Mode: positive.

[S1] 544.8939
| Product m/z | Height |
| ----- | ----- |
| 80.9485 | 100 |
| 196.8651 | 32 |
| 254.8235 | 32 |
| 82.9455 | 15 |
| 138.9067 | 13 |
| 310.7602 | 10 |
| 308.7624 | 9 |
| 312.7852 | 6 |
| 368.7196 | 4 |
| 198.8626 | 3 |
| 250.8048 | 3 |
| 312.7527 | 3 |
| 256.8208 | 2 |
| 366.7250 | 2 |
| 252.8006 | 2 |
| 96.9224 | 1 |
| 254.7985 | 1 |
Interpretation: Likely inorganic or metal-containing ion. RT 37 s.

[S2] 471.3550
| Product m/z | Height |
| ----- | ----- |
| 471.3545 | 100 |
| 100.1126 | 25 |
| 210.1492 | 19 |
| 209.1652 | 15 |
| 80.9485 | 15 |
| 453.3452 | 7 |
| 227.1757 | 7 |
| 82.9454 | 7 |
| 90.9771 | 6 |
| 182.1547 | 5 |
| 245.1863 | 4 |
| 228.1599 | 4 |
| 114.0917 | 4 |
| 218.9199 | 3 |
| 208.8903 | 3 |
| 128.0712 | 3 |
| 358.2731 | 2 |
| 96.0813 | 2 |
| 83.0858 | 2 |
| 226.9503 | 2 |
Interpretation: Tentatively NCCCCCCNC(=O)CCCCC(=O)NCCCCCCNC(=O)CCCCC(=O)O or a related isomer (C24H46N4O5, [M+H]+). RT 41 s.
Possible structures for C24H46N4O5 [M+H]+ (probability): 22% NCCCCCCNC(=O)CCCCC(=O)NCCCCCCNC(=O)CCCCC(=O)O | 78% other
Peak formulas, by exact mass: m/z 471.3545 C24H47N4O5+ precursor | m/z 453.3452 C24H45N4O4+ (loss of H2O) | m/z 245.1863 C12H25N2O3+ | m/z 228.1599 C12H22NO3+ | m/z 227.1757 C12H23N2O2+ | m/z 210.1492 C12H20NO2+ | m/z 209.1652 C12H21N2O+ | m/z 182.1547 C11H20NO+ | m/z 128.0712 C6H10NO2+ | m/z 114.0917 C6H12NO+ | m/z 100.1126 C6H14N+ | m/z 96.0813 C6H10N+ | m/z 83.0858 C6H11+

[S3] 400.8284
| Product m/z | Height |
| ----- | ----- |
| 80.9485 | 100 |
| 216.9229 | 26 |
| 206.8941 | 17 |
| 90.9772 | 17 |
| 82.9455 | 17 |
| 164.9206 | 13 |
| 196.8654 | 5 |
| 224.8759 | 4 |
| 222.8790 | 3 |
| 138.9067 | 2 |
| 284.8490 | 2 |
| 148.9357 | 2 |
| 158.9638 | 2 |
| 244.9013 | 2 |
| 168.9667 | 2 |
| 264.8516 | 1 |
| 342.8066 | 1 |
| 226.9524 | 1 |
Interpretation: Likely inorganic or metal-containing ion. RT 43 s.

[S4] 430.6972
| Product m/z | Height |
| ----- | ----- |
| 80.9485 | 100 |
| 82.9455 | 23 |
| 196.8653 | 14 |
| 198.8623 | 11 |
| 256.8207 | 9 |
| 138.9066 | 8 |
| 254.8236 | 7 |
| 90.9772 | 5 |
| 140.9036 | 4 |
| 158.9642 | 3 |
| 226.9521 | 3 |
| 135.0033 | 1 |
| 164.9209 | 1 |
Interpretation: Likely inorganic or metal-containing ion. RT 45 s.

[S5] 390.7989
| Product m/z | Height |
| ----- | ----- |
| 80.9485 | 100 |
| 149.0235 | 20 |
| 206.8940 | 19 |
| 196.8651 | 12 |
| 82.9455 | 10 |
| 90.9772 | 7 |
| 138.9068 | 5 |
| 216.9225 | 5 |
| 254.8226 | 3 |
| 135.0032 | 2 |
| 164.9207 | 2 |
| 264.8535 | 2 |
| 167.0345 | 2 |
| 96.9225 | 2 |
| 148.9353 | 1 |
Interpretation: Likely inorganic or metal-containing ion. RT 48 s.

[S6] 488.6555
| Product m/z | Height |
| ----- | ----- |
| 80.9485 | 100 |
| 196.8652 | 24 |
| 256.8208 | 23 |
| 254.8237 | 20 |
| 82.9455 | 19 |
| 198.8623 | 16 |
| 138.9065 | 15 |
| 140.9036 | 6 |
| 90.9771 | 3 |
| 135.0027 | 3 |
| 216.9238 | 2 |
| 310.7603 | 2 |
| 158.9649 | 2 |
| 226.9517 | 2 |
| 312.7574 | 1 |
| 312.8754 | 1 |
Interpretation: Likely inorganic or metal-containing ion. RT 49 s.

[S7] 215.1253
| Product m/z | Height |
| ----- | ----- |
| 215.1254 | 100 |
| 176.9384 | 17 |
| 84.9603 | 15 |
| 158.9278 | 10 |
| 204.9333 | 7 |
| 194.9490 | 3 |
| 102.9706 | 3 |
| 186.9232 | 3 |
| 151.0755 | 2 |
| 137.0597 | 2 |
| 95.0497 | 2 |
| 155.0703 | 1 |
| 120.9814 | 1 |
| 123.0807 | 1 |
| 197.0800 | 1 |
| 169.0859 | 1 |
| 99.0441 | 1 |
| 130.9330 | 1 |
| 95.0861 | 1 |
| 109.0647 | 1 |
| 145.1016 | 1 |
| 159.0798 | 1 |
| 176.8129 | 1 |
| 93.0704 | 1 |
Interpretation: Likely inorganic or metal-containing ion. RT 177 s.

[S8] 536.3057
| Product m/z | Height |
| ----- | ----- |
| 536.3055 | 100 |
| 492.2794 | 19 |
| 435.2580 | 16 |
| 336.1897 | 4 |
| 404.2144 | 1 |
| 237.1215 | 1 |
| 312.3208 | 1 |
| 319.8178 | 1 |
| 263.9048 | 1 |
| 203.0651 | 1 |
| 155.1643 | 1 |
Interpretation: Tentative composition C24H43N5NaO7+. RT 289 s.
Peak formulas, by exact mass: m/z 536.3055 C24H43N5NaO7+ precursor | m/z 492.2794 C22H39N5NaO6+ (loss of C2H4O) | m/z 435.2580 C20H36N4NaO5+ (loss of C4H7NO2) | m/z 404.2144 C16H30N5O7+ (loss of C8H13Na) | m/z 237.1215 C10H18N2NaO3+ | m/z 203.0651 C5H12N2NaO5+

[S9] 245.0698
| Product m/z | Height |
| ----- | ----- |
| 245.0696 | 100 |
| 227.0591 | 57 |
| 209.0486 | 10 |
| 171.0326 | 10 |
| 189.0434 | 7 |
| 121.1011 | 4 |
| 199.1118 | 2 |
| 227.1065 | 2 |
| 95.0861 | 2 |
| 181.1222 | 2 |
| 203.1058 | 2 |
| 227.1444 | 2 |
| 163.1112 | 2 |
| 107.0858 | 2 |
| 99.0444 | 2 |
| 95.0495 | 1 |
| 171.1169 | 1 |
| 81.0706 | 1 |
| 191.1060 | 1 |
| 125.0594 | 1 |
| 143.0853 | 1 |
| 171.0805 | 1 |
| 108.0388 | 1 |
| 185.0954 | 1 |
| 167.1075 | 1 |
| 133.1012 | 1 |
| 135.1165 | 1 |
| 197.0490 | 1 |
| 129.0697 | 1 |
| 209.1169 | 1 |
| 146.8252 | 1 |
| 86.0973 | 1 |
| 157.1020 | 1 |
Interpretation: Likely metal adduct ion. RT 312 s.

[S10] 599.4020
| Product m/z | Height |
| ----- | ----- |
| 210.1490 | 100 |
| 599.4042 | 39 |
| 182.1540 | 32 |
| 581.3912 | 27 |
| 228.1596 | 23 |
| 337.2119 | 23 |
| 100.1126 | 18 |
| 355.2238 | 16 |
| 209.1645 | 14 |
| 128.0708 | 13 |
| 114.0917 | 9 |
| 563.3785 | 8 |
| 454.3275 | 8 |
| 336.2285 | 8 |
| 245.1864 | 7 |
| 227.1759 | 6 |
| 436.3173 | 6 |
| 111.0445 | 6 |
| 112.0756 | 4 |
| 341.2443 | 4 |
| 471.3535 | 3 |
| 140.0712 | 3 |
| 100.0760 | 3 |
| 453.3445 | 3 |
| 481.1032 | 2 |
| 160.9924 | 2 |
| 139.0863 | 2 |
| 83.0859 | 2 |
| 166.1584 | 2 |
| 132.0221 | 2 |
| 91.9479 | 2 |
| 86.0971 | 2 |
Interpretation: Tentatively O=C(O)CCCCCNC(=O)CCCCCNC(=O)CCCCCNC(=O)CCCCCNC(=O)CCCCC(=O)O or a related isomer (C30H54N4O8, [M+H]+). Class: Fatty Acyls. RT 312 s.
Possible structures for C30H54N4O8 [M+H]+ (probability): 13% O=C(O)CCCCCNC(=O)CCCCCNC(=O)CCCCCNC(=O)CCCCCNC(=O)CCCCC(=O)O | 87% other
Peak formulas, by exact mass: m/z 599.4042 C30H55N4O8+ precursor | m/z 581.3912 C30H53N4O7+ (loss of H2O) | m/z 436.3173 C24H42N3O4+ (loss of C6H13NO4) | m/z 355.2238 C18H31N2O5+ | m/z 336.2285 C18H30N3O3+ | m/z 245.1864 C12H25N2O3+ | m/z 228.1596 C12H22NO3+ | m/z 227.1759 C12H23N2O2+ | m/z 210.1490 C12H20NO2+ | m/z 182.1540 C11H20NO+ | m/z 128.0708 C6H10NO2+ | m/z 114.0917 C6H12NO+ | m/z 111.0445 C6H7O2+ | m/z 100.1126 C6H14N+

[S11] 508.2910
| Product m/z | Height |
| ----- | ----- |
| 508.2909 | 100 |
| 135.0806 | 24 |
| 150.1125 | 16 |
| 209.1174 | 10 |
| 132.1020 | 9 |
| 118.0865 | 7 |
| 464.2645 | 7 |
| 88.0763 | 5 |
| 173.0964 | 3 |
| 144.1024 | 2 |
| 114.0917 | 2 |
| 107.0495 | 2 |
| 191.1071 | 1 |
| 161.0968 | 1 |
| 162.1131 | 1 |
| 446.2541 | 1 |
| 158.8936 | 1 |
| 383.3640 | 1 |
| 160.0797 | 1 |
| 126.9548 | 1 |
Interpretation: Ranked ion formulas (unconfirmed): C27H42NO8+ 0.78. If C27H42NO8+: fragments: 464.2645 C25H38NO7+, 446.2541 C25H36NO6+, 209.1174 C12H17O3+, 191.1071 C12H15O2+, 173.0964 C12H13O+, 162.1131 C7H16NO3+, 161.0968 C11H13O+, 150.1125 C6H16NO3+, 135.0806 C9H11O+, 107.0495 C7H7O+. RT 330 s.

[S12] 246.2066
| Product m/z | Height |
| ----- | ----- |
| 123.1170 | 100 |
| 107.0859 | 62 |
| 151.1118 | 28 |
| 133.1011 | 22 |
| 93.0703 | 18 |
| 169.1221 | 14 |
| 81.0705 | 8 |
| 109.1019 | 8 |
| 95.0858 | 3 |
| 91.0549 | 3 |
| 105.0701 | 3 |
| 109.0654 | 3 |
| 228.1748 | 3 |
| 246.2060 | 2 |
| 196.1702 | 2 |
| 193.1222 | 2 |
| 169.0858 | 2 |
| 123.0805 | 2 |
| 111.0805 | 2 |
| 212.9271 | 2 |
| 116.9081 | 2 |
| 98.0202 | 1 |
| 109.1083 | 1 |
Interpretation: Ion C13H28NO3+, likely [M+NH4]+ of C13H24O3; structure open. RT 353 s.
Peak formulas, by exact mass: m/z 246.2060 C13H28NO3+ precursor | m/z 169.1221 C10H17O2+ (loss of C3H11NO) | m/z 151.1118 C10H15O+ (loss of C3H13NO2) | m/z 133.1011 C10H13+ (loss of C3H15NO3) | m/z 123.1170 C9H15+ (loss of C4H13NO3) | m/z 109.1019 C8H13+ (loss of C5H15NO3) | m/z 107.0859 C8H11+ (loss of C5H17NO3) | m/z 93.0703 C7H9+ (loss of C6H19NO3) | m/z 81.0705 C6H9+ (loss of C7H19NO3)

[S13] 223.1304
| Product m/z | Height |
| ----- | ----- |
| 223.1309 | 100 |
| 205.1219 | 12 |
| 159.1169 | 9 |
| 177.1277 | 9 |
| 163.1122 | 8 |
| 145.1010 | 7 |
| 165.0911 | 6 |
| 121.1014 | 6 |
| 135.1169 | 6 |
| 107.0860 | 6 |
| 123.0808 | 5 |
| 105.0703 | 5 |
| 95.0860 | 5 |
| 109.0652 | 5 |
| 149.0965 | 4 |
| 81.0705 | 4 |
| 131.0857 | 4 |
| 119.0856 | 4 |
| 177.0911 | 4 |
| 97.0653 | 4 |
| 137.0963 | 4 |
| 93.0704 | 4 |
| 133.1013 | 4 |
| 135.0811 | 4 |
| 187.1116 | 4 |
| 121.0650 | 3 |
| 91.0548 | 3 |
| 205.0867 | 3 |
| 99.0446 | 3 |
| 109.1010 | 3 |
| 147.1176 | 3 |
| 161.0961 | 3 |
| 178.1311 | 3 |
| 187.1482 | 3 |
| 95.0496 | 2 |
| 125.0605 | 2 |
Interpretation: Small ions: 149.0965 C10H13O+, 109.1010 C8H13+, 99.0446 C5H7O2+, 97.0653 C6H9O+, 95.0860 C7H11+, 81.0705 C6H9+. RT 366 s.

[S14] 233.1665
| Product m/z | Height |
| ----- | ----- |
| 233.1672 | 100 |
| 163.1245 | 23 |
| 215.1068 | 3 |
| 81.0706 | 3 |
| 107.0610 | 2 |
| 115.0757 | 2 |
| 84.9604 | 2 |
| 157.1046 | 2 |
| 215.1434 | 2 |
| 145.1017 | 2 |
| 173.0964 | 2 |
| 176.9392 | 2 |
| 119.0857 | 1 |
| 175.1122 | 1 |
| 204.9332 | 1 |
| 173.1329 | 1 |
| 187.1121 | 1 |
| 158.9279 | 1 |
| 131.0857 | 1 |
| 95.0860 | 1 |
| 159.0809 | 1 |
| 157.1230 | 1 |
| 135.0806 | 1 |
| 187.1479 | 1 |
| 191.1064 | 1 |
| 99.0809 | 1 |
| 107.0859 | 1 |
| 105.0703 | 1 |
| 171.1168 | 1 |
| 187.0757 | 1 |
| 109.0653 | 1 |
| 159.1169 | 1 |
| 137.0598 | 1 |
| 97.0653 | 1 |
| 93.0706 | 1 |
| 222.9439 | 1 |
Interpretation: Small ions: 173.1329 C13H17+, 145.1017 C11H13+, 131.0857 C10H11+, 119.0857 C9H11+, 107.0610 C6H7N2+, 95.0860 C7H11+, 81.0706 C6H9+. RT 372 s.

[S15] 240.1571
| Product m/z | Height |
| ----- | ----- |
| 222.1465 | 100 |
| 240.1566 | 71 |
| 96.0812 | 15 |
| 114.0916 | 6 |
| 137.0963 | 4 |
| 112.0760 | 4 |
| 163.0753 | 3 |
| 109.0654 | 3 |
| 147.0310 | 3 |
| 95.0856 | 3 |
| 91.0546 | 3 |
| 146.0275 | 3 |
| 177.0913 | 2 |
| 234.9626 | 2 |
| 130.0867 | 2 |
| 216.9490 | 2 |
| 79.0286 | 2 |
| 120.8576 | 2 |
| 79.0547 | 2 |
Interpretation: Precursor loses H2O to 222.1465. Small ions: 114.0916 C6H12NO+. Ranked ion formulas (unconfirmed): C11H23NNaO3+ 0.38. RT 380 s.

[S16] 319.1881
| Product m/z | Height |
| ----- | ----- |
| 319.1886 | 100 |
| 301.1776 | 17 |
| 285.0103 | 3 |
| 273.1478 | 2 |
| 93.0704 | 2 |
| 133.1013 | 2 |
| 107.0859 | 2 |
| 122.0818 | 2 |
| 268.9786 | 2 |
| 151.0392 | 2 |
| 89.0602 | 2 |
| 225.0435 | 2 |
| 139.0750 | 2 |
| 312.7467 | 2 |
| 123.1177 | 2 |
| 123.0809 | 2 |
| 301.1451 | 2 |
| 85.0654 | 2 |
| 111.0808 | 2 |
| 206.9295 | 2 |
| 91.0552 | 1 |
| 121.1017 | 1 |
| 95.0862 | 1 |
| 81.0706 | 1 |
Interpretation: Tentative composition C17H28NaO4+. RT 398 s.
Peak formulas, by exact mass: m/z 319.1886 C17H28NaO4+ precursor | m/z 301.1776 C17H26NaO3+ (loss of H2O) | m/z 273.1478 C15H22NaO3+ (loss of C2H6O) | m/z 151.0392 C8H7O3+ (loss of C9H21NaO) | m/z 139.0750 C8H11O2+ (loss of C9H17NaO2) | m/z 133.1013 C10H13+ (loss of C7H15NaO4) | m/z 123.1177 C9H15+ (loss of C8H13NaO4) | m/z 123.0809 C8H11O+ (loss of C9H17NaO3) | m/z 121.1017 C9H13+ (loss of C8H15NaO4) | m/z 111.0808 C7H11O+ | m/z 107.0859 C8H11+ | m/z 95.0862 C7H11+ | m/z 93.0704 C7H9+ | m/z 91.0552 C7H7+ | m/z 85.0654 C5H9O+ | m/z 81.0706 C6H9+

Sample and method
MS platform: Q Exactive
Run type: blank
Study: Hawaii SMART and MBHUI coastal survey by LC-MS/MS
